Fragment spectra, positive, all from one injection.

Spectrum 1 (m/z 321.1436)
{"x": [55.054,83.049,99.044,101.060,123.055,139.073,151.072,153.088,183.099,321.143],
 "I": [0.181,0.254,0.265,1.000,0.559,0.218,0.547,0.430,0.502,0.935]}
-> Tentative composition C16H21N2O5+. This ion alone may not settle the call. (p = 0.72). RT 28 s.
Peak assignments: 55.054 = C4H7+; 83.049 = C5H7O+; 99.044 = C5H7O2+; 101.060 = C5H9O2+; 123.055 = C6H7N2O+; 321.143 = precursor

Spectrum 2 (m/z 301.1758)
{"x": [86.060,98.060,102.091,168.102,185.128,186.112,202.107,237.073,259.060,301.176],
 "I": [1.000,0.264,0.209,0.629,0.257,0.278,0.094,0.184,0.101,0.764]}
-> By mass alone: 102.091 C5H12NO+, 98.060 C5H8NO+, 86.060 C4H8NO+. Tentative formulas, best first: C14H25N2O5+, score 0.10. RT 29 s.

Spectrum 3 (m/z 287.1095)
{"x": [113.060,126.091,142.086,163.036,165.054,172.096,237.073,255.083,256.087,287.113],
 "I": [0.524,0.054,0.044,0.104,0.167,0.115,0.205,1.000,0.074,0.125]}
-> Tentative composition C11H20NaO7+. (p = 0.74). RT 29 s.
Peak assignments: 113.060 = C6H9O2+; 165.054 = C9H9O3+; 255.083 = C10H16NaO6+ loss of CH4O; 287.113 = precursor

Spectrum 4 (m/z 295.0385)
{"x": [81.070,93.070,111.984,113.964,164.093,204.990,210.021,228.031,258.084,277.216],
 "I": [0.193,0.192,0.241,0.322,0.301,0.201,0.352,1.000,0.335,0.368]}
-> Reads as iron adduct ion (FeC11H15N2O4+). (p = 0.62). RT 41 s.

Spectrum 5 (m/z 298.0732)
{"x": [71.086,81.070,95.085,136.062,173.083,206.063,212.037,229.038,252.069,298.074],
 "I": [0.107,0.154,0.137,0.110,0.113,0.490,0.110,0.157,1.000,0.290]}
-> C13H16NO5S+; most likely C13H15NO5S as [M+H]+. No structure assigned. (p = 0.90). RT 45 s.
Peak assignments: 71.086 = C5H11+; 81.070 = C6H9+; 95.085 = C7H11+; 173.083 = C11H11NO+•; 206.063 = C11H12NOS+ loss of C2H4O4; 212.037 = C9H10NO3S+ loss of C4H6O2; 252.069 = C12H14NO3S+ loss of CH2O2; 298.074 = precursor

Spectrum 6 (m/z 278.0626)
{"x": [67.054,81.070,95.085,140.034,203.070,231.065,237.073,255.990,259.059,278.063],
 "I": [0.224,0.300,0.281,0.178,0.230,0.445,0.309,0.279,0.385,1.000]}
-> The ion is C11H13NNaO6+. This ion alone may not settle the call. RT 60 s.

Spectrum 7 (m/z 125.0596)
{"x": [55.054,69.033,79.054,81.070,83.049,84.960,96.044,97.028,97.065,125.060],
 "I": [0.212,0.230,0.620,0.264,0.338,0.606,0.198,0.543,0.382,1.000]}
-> C7H9O2+; most likely C7H8O2 as [M+H]+. No structure assigned. (p = 0.77). RT 68 s.
Peak assignments: 55.054 = C4H7+ loss of C3H2O2; 69.033 = C4H5O+ loss of C3H4O; 79.054 = C6H7+ loss of CH2O2; 81.070 = C6H9+ loss of CO2; 83.049 = C5H7O+ loss of C2H2O; 97.028 = C5H5O2+ loss of C2H4; 97.065 = C6H9O+ loss of CO; 125.060 = precursor
Possible structures for C7H8O2 [M+H]+ (probability): Methylhydroquinone, Cc1cc(O)ccc1O 0.05; Gastrodigenin, OCc1ccc(O)cc1 0.04; 3-hydroxybenzyl alcohol, OCc1cccc(O)c1 0.04; other 0.87

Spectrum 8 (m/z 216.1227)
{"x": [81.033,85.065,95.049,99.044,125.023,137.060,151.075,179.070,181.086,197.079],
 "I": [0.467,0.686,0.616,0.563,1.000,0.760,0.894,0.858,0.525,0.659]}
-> C10H18NO4+; most likely C10H14O4 as [M+NH4]+. No structure assigned. (p = 0.98). RT 73 s.
Peak assignments: 81.033 = C5H5O+; 85.065 = C5H9O+; 95.049 = C6H7O+; 99.044 = C5H7O2+; 137.060 = C8H9O2+ loss of C2H9NO2; 151.075 = C9H11O2+ loss of CH7NO2; 181.086 = C10H13O3+ loss of H2O + NH3

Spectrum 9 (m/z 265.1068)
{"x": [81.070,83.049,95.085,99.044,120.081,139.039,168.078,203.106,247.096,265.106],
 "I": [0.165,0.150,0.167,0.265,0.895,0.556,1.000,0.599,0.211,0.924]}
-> Losses from the precursor: H2O to 247.096. By mass alone: 139.039 C7H7O3+, 120.081 C8H10N+, 99.044 C5H7O2+, 95.085 C7H11+, 83.049 C5H7O+, 81.070 C6H9+. RT 83 s.

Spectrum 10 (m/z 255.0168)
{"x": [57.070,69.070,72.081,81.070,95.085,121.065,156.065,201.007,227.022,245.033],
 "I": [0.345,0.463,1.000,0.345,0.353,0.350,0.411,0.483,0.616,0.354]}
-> Losses from the precursor: CO to 227.022. By mass alone: 69.070 C5H9+, 57.070 C4H9+. RT 87 s.

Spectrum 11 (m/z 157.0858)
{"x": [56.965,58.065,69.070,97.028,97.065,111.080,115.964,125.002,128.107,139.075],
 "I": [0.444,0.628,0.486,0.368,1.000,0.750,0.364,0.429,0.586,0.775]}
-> Losses from the precursor: H2O to 139.075, CH2O2 to 111.080, C2H4O2 to 97.065. By mass alone: 111.080 C7H11O+, 97.065 C6H9O+, 97.028 C5H5O2+, 69.070 C5H9+. RT 89 s.

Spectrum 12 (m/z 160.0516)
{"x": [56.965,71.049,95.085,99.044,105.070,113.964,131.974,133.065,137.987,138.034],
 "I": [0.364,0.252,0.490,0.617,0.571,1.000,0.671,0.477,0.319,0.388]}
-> By mass alone: 95.085 C7H11+, 71.049 C4H7O+. RT 92 s.

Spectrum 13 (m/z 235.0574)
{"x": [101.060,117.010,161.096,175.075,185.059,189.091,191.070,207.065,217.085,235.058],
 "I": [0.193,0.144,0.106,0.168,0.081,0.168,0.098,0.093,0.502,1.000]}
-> Tentative composition C10H12NaO5+. RT 98 s.

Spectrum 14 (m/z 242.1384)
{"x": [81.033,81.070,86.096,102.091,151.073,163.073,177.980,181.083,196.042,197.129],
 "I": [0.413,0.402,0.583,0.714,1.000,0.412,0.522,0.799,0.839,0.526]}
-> Tentative composition C12H20NO4+. (p = 0.86). RT 107 s.
Peak assignments: 81.033 = C5H5O+; 81.070 = C6H9+

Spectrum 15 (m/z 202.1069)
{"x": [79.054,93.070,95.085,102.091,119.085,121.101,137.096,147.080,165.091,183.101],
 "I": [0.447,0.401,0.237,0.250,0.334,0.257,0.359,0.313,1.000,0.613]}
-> Tentative composition C9H16NO4+. RT 122 s.

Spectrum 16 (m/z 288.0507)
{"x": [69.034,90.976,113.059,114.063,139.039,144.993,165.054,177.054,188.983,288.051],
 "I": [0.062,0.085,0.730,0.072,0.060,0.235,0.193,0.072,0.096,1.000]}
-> By mass alone: 139.039 C7H7O3+, 69.034 C4H5O+. RT 127 s.

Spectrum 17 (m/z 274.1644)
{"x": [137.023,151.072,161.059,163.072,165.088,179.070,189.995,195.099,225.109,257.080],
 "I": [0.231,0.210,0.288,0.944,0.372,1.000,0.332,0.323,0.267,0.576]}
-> The ion is C13H24NO5+. This scan alone may not settle the call. RT 128 s.

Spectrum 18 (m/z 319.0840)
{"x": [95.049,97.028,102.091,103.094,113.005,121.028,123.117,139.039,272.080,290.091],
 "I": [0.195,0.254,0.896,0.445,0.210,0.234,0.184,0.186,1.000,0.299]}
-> Reads as calcium adduct ion (CaC15H19O5+). (p = 0.51). RT 130 s.

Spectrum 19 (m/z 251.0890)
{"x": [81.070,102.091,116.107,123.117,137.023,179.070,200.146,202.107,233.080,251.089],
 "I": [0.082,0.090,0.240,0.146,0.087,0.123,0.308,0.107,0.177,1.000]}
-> Tentative composition C11H16NaO5+. This scan alone may not settle the call. RT 136 s.

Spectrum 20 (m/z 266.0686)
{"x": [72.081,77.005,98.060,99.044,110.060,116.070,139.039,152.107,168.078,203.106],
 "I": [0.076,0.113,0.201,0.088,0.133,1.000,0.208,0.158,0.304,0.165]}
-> Tentative formulas, best first: C9H16NO6S+, score 0.64. The first would be C9H15NO6S as [M+H]+. If C9H16NO6S+: peaks explained: 139.039 C7H7O3+, 116.070 C5H10NO2+, 110.060 C6H8NO+, 99.044 C5H7O2+, 98.060 C5H8NO+, 77.005 C2H5OS+, 72.081 C4H10N+. RT 138 s.

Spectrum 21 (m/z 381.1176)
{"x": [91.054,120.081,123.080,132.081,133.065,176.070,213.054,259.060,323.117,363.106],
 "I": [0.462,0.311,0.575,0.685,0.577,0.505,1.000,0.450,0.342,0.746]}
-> Losses from the precursor: H2O to 363.106. By mass alone: 132.081 C9H10N+, 123.080 C8H11O+, 120.081 C8H10N+, 91.054 C7H7+. RT 153 s.

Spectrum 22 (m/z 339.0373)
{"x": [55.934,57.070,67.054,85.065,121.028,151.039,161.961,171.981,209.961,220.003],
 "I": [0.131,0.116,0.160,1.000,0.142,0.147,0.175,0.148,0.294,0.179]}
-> Reads as iron adduct ion (FeC11H15N4O5+). (p = 0.61). RT 154 s.

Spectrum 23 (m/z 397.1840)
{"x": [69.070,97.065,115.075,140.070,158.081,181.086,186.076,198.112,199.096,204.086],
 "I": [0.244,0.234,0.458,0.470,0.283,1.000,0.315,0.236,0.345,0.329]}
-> By mass alone: 158.081 C7H12NO3+, 140.070 C7H10NO2+, 115.075 C6H11O2+, 97.065 C6H9O+, 69.070 C5H9+. RT 157 s.

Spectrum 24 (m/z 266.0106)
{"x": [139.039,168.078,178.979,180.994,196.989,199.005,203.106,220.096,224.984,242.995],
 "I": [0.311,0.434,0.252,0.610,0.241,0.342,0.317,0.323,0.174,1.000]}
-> Reads as iron adduct ion (FeC10H12NO4+). (p = 0.82). RT 159 s.

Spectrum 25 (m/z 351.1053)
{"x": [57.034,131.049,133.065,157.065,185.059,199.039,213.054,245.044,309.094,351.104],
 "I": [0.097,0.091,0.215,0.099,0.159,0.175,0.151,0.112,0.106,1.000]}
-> Losses from the precursor: C2H2O to 309.094. By mass alone: 57.034 C3H5O+. Tentative formulas, best first: C15H20NaO8+, score 0.12; C11H20N4O7P+, score 0.09. RT 165 s.

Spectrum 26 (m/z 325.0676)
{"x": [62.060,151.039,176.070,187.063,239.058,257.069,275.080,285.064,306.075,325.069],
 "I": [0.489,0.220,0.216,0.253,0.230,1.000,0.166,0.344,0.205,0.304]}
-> Tentative composition C13H18KO7+. This ion alone may not settle the call. Much of the strong signal is not assigned to this ion. RT 168 s.

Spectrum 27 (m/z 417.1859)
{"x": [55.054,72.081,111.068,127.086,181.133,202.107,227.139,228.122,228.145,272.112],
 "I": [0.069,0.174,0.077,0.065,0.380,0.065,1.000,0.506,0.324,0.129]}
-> Tentative composition C18H29N2O9+. This ion alone may not settle the call. (p = 0.62). RT 175 s.
Peak assignments: 55.054 = C4H7+; 72.081 = C4H10N+; 127.086 = C6H11N2O+; 181.133 = C10H17N2O+; 202.107 = C9H16NO4+; 227.139 = C11H19N2O3+; 228.122 = C11H18NO4+; 272.112 = C12H18NO6+

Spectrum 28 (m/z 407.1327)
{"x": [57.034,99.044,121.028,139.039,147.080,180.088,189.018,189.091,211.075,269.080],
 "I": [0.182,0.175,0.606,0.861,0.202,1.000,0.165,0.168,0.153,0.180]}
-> By mass alone: 139.039 C7H7O3+, 99.044 C5H7O2+, 57.034 C3H5O+. RT 177 s.

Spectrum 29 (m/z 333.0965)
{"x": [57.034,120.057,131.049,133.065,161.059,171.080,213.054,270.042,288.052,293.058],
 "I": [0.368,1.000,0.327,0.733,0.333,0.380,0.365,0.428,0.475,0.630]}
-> By mass alone: 57.034 C3H5O+. RT 180 s.

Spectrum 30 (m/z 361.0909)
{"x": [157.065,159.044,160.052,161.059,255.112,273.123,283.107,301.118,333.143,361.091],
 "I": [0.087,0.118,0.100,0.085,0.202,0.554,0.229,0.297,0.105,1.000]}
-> Tentative composition C18H17O8+. Much of the strong signal is not assigned to this ion. RT 184 s.

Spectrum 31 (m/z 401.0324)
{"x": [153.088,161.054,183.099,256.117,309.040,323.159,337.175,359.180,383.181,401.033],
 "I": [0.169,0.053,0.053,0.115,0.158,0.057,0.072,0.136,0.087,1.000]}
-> Unknown. RT 187 s.

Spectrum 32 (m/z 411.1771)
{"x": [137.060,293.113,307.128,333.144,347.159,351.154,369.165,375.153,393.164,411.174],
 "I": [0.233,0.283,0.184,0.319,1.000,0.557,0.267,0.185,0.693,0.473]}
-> By mass alone: 137.060 C8H9O2+. RT 196 s.

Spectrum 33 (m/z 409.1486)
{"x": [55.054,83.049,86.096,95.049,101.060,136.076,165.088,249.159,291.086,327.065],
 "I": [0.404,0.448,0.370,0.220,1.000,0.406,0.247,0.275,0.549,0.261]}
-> By mass alone: 136.076 C8H10NO+, 101.060 C5H9O2+, 95.049 C6H7O+, 86.096 C5H12N+, 83.049 C5H7O+, 55.054 C4H7+. RT 199 s.

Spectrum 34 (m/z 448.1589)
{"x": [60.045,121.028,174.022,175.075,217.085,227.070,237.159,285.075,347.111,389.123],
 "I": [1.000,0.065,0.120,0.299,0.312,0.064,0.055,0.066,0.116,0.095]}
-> Tentative composition C22H26NO9+. (p = 0.83). RT 204 s.
Peak assignments: 121.028 = C7H5O2+; 175.075 = C11H11O2+; 217.085 = C13H13O3+; 227.070 = C14H11O3+; 285.075 = C16H13O5+; 347.111 = C18H19O7+; 389.123 = C20H21O8+ loss of C2H5NO

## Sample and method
Source: Alternaria
Instrument: Q Exactive
Preparation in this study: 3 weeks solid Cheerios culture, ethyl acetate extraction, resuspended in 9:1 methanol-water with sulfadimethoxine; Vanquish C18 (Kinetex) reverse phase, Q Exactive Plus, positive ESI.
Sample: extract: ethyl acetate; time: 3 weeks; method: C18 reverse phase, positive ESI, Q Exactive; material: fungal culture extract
Project: Chemical and Genetic Fungal Diversity
Repository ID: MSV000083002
